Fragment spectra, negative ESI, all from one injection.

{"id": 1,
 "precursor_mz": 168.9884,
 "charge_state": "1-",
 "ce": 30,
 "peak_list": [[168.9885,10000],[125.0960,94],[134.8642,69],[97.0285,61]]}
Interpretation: Reads as inorganic or metal-containing ion. This scan alone may not settle the call. Estimated probability 0.78. It comes off at 1.1 min.

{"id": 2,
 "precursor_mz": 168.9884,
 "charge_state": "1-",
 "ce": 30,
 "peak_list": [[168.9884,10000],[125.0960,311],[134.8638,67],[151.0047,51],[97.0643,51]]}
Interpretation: Reads as inorganic or metal-containing ion. This scan alone may not settle the call. Estimated probability 0.78. It comes off at 1.2 min.

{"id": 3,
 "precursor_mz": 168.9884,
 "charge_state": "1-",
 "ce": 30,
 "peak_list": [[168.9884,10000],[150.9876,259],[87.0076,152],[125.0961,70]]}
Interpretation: Reads as inorganic or metal-containing ion. This scan alone may not settle the call. Estimated probability 0.78. It comes off at 1.6 min.

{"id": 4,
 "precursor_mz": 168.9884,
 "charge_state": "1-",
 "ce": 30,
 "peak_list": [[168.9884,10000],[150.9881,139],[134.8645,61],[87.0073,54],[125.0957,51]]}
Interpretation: Reads as inorganic or metal-containing ion. This scan alone may not settle the call. Estimated probability 0.78. It comes off at 1.8 min.

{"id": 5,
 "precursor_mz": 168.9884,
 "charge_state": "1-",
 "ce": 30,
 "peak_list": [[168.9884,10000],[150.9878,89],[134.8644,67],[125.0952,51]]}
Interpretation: Reads as inorganic or metal-containing ion. This scan alone may not settle the call. Estimated probability 0.78. It comes off at 2.0 min.

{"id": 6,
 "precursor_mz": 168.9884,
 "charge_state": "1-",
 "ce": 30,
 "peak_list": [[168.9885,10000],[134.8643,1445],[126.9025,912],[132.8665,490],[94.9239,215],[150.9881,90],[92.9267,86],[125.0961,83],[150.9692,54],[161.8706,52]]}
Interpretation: Reads as inorganic or metal-containing ion. Estimated probability 0.80. It comes off at 2.1 min.

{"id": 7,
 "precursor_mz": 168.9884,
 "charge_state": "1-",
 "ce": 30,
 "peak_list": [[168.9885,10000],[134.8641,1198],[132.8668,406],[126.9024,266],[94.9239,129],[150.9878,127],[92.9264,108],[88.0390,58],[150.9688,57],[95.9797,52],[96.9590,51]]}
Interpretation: Reads as inorganic or metal-containing ion. Estimated probability 0.80. It comes off at 2.2 min.

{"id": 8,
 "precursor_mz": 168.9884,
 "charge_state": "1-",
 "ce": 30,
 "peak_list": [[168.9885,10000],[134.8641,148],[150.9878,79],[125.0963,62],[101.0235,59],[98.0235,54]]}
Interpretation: Reads as inorganic or metal-containing ion. This scan alone may not settle the call. Estimated probability 0.78. It comes off at 2.6 min.

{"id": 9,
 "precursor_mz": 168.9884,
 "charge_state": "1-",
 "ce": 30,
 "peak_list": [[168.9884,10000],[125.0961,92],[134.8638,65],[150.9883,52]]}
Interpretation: Reads as inorganic or metal-containing ion. This scan alone may not settle the call. Estimated probability 0.78. It comes off at 2.8 min.

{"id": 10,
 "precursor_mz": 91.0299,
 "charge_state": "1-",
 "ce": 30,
 "peak_list": [[91.0294,10000,"C5H3N2- (precursor)"],[50.0024,471,"C3N- (C2H3N lost)"],[73.0193,155],[64.0180,114,"C4H2N- (HCN lost)"],[89.0142,95]]}
Interpretation: Ion formula probably C5H3N2-. Estimated probability 0.61. It comes off at 2.8 min.
Possible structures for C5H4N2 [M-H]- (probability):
36% Pyrrole-2-carbonitrile, N#Cc1ccc[nH]1
7% 1H-pyrrole-3-carbonitrile, N#Cc1cc[nH]c1
4% pent-2-enedinitrile, N#CC=CCC#N
53% none of these

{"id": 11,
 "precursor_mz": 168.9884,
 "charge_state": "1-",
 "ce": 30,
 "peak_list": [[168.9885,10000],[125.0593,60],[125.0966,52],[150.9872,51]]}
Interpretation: Reads as inorganic or metal-containing ion. This scan alone may not settle the call. Estimated probability 0.78. It comes off at 2.9 min.

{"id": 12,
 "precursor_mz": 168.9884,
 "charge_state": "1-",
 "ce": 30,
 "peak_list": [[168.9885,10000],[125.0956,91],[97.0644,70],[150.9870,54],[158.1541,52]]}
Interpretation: Reads as inorganic or metal-containing ion. This scan alone may not settle the call. Estimated probability 0.78. It comes off at 3.0 min.

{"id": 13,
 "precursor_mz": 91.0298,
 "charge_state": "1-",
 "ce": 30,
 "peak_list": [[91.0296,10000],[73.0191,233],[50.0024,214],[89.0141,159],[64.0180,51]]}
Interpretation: Ion formula probably C5H3N2-. The call may need more than this one scan. It comes off at 3.1 min.

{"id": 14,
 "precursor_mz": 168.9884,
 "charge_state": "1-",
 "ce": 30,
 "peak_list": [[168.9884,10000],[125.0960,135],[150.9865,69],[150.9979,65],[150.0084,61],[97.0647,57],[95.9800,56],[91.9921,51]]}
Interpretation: Reads as inorganic or metal-containing ion. This scan alone may not settle the call. Estimated probability 0.78. It comes off at 3.1 min.

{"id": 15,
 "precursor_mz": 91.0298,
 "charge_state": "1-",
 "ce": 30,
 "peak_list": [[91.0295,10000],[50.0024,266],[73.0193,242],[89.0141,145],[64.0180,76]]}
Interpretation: Ion formula C5H3N2-; adduct and structure open. This scan alone may not settle the call. It comes off at 3.1 min.

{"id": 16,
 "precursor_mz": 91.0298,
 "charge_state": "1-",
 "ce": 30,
 "peak_list": [[91.0294,10000,"C5H3N2- (precursor)"],[50.0024,393,"C3N- (C2H3N lost)"],[73.0193,158],[64.0180,124,"C4H2N- (HCN lost)"],[89.0139,77]]}
Interpretation: Ion formula probably C5H3N2-. Estimated probability 0.61. It comes off at 3.2 min.
Possible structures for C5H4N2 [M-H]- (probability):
36% Pyrrole-2-carbonitrile, N#Cc1ccc[nH]1
7% 1H-pyrrole-3-carbonitrile, N#Cc1cc[nH]c1
4% pent-2-enedinitrile, N#CC=CCC#N
53% none of these

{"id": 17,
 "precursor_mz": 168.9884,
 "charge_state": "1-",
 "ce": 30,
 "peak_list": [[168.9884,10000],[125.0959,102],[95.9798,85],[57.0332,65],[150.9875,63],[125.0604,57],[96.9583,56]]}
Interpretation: Reads as inorganic or metal-containing ion. This scan alone may not settle the call. Estimated probability 0.78. It comes off at 3.3 min.

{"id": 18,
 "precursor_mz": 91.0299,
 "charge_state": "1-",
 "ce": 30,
 "peak_list": [[91.0293,10000,"C5H3N2- (precursor)"],[50.0024,641,"C3N- (C2H3N lost)"],[64.0180,182,"C4H2N- (HCN lost)"],[73.0192,107],[68.8807,60],[58.9152,58]]}
Interpretation: Likely formula C5H4N2 ([M-H]-, ion C5H3N2-). This scan alone may not settle the call. Estimated probability 0.89. It comes off at 3.3 min.
Possible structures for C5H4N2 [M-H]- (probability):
31% Pyrrole-2-carbonitrile, N#Cc1ccc[nH]1
5% 1H-pyrrole-3-carbonitrile, N#Cc1cc[nH]c1
3% pent-2-enedinitrile, N#CC=CCC#N
61% none of these

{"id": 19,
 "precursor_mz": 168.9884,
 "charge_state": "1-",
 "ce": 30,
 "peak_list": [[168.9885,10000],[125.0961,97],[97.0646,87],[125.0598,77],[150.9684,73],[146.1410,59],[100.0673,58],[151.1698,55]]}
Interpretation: Reads as inorganic or metal-containing ion. This scan alone may not settle the call. Estimated probability 0.78. It comes off at 3.4 min.

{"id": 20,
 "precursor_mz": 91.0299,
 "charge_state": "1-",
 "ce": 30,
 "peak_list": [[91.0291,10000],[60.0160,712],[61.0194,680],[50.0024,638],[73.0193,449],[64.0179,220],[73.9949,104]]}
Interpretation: Ion formula C5H3N2-; adduct and structure open. This scan alone may not settle the call. It comes off at 3.5 min.

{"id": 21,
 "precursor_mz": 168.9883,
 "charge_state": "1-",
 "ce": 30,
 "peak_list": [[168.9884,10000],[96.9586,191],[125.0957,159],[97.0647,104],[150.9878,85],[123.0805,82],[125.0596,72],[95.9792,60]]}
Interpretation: Reads as inorganic or metal-containing ion. This scan alone may not settle the call. Estimated probability 0.78. It comes off at 3.5 min.

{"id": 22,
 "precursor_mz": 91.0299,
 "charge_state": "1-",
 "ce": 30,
 "peak_list": [[91.0290,10000,"C5H3N2- (precursor)"],[50.0024,710,"C3N- (C2H3N lost)"],[64.0179,211,"C4H2N- (HCN lost)"],[60.0159,179],[61.0192,144],[73.0192,130],[60.0189,91]]}
Interpretation: Likely formula C5H4N2 ([M-H]-, ion C5H3N2-). This scan alone may not settle the call. Estimated probability 0.92. It comes off at 3.6 min.
Possible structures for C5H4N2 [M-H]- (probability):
31% Pyrrole-2-carbonitrile, N#Cc1ccc[nH]1
5% 1H-pyrrole-3-carbonitrile, N#Cc1cc[nH]c1
3% pent-2-enedinitrile, N#CC=CCC#N
61% none of these

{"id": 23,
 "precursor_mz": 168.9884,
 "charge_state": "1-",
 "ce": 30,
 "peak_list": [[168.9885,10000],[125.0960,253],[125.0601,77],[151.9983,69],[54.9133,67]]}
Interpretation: Reads as inorganic or metal-containing ion. This scan alone may not settle the call. Estimated probability 0.78. It comes off at 3.8 min.

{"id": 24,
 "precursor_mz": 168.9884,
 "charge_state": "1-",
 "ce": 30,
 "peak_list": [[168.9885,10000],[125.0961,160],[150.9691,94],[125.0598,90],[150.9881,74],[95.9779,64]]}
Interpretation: Reads as inorganic or metal-containing ion. This scan alone may not settle the call. Estimated probability 0.78. It comes off at 3.8 min.

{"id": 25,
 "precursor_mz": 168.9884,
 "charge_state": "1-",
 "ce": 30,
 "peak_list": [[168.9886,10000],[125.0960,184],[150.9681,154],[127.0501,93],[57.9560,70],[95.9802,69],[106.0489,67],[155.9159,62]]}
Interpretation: Reads as inorganic or metal-containing ion. This scan alone may not settle the call. Estimated probability 0.78. It comes off at 4.0 min.

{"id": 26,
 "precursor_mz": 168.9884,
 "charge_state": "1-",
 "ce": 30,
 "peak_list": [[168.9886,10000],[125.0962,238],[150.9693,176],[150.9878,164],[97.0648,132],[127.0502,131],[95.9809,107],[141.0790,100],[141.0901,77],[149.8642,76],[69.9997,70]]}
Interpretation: Reads as inorganic or metal-containing ion. This scan alone may not settle the call. Estimated probability 0.78. It comes off at 4.1 min.

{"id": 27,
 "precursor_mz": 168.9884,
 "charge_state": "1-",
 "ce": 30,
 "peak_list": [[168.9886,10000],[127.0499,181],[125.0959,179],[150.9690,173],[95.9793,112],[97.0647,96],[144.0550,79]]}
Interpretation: Reads as inorganic or metal-containing ion. This scan alone may not settle the call. Estimated probability 0.78. It comes off at 4.2 min.

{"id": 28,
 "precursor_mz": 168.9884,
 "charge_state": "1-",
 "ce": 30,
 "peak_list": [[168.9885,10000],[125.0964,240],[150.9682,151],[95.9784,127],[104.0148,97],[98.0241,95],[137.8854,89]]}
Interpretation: Reads as inorganic or metal-containing ion. This scan alone may not settle the call. Estimated probability 0.78. It comes off at 4.4 min.

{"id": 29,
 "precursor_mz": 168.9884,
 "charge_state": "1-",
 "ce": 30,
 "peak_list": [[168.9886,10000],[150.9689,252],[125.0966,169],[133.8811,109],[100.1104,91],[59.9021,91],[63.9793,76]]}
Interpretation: Reads as inorganic or metal-containing ion. Estimated probability 0.65. It comes off at 4.5 min.

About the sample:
Species: Homo sapiens
Mass spectrometer: Thermo Q Exactive Plus Orbitrap
Treatment: vehicle (DMSO)
Strain: H441
Material: cell culture medium
Genotype: wild type
Time: end of labelling (14.5 h)
Method: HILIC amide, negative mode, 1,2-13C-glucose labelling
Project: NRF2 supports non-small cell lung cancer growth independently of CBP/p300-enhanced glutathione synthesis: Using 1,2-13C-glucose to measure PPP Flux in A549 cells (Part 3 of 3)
